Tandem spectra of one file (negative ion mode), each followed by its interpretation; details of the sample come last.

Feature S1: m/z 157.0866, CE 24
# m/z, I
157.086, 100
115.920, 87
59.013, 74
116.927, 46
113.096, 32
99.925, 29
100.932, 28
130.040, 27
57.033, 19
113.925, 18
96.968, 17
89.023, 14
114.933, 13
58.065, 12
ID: Neutral losses: CO2 to 113.096. No formula scored well. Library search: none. The spectrum may be mixed. Elutes at 148 s.

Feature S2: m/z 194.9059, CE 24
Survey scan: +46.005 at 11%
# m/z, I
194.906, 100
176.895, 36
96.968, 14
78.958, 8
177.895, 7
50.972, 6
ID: Likely inorganic or metal-containing ion. Estimated probability 0.65. Elutes at 149 s.

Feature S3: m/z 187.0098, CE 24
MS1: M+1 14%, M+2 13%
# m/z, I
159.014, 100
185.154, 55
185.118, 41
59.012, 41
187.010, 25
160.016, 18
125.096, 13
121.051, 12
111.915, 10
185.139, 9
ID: Neutral losses: CO to 159.014. No formula scored well. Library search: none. Elutes at 157 s.

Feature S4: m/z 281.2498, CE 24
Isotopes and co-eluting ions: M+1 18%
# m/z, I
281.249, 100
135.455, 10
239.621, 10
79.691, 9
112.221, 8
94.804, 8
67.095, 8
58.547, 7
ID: Tentative composition C18H33O2-. A better scan would help confirm this. Elutes at 156 s.

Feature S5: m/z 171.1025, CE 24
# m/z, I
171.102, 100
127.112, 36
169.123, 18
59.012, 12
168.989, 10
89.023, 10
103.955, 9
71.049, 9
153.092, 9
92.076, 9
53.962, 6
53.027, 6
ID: Neutral losses: CO2 to 127.112. Tentative composition C9H15O3-. A better scan would help confirm this. Estimated probability 0.76. The spectrum may be mixed. Elutes at 160 s.

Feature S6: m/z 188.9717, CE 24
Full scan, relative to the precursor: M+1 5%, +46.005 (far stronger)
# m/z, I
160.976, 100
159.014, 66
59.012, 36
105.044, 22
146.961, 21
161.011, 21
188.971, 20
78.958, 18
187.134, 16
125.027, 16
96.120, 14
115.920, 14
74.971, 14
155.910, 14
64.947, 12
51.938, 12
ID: Neutral losses: CO to 160.976, C2H2O to 146.961. No formula scored well. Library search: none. Elutes at 154 s.

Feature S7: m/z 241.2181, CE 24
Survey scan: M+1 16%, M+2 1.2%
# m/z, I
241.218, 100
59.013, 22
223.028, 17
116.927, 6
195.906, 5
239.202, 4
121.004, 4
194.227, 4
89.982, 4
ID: Tentative composition C15H29O2-. A better scan would help confirm this. Elutes at 159 s.

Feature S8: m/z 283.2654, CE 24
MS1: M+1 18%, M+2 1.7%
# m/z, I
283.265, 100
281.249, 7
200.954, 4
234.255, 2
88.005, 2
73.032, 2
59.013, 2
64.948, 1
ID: C18H35O2-; most likely C18H36O2 as [M-H]-. No structure assigned. Elutes at 151 s.

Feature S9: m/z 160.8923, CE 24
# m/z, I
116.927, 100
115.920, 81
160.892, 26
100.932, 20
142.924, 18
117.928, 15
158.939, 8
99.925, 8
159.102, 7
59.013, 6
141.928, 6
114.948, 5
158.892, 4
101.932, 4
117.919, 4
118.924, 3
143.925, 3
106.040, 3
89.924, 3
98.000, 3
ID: Likely inorganic or metal-containing ion. Estimated probability 0.80. The spectrum may be mixed. Elutes at 147 s.

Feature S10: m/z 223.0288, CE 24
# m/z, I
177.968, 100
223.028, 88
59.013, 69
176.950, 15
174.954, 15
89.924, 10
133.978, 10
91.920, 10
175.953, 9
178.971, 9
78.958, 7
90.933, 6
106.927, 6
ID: Likely inorganic or metal-containing ion. Estimated probability 0.80. Elutes at 159 s.

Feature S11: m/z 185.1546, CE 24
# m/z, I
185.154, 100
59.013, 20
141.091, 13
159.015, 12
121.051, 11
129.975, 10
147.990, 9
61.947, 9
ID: Ion formula C11H21O2-; adduct and structure open. A better scan would help confirm this. The spectrum may be mixed. Elutes at 157 s.

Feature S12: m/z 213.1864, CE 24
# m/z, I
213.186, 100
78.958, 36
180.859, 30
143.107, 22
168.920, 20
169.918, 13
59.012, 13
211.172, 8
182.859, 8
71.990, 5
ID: Tentative composition C13H25O2-. A better scan would help confirm this. The spectrum may be mixed. Elutes at 160 s.

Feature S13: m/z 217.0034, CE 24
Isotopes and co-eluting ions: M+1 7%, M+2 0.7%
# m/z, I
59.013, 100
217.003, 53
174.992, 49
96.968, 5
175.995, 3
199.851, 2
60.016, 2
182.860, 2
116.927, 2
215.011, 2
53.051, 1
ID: Neutral losses: C2H2O to 174.992. Candidate ion formulas, none certain: C4H11O6P2- 0.67. If right, neutral C4H12O6P2, [M-H]-. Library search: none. Elutes at 154 s.

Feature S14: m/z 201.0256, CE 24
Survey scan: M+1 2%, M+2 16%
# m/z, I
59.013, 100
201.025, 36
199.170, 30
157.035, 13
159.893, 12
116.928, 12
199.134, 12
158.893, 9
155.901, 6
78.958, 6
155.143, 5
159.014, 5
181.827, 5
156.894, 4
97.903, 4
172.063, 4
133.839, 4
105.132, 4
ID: Neutral losses: CO2 to 157.035. No formula scored well. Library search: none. Elutes at 155 s.

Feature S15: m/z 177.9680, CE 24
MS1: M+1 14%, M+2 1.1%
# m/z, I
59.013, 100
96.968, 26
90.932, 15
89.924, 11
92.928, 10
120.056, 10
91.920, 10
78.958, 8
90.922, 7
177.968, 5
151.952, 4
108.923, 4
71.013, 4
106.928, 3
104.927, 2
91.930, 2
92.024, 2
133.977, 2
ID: Likely inorganic or metal-containing ion. Estimated probability 0.80. Elutes at 153 s.

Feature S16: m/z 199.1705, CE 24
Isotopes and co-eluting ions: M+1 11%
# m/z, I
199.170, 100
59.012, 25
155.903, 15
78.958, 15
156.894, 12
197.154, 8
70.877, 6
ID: Tentative composition C12H23O2-. A better scan would help confirm this. Elutes at 146 s.

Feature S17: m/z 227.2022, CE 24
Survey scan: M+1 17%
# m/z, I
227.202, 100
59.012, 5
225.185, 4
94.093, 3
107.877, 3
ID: Tentative composition C14H27O2-. Elutes at 158 s.

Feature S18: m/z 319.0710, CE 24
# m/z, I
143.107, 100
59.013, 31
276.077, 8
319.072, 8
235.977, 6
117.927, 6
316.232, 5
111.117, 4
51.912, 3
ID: Candidate ion formulas, none certain: C11H16N2O7P- 0.17; C9H19O10S- 0.16. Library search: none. Elutes at 160 s.

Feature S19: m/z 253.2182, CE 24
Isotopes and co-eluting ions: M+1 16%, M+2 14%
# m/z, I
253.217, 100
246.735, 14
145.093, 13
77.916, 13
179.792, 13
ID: Tentative composition C16H29O2-. Elutes at 155 s.

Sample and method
Organism or sample type: Homo sapiens
Acquired on: Thermo Q Exactive Orbitrap
This injection: material: cultured cells; genotype: IFITM3 overexpression; strain: K562; group: K562 Oe-IFITM3; chromatography: Reversed phase; ACQUITY UPLC HSS T3 (150 x 2.1mm,1.8um)
Title: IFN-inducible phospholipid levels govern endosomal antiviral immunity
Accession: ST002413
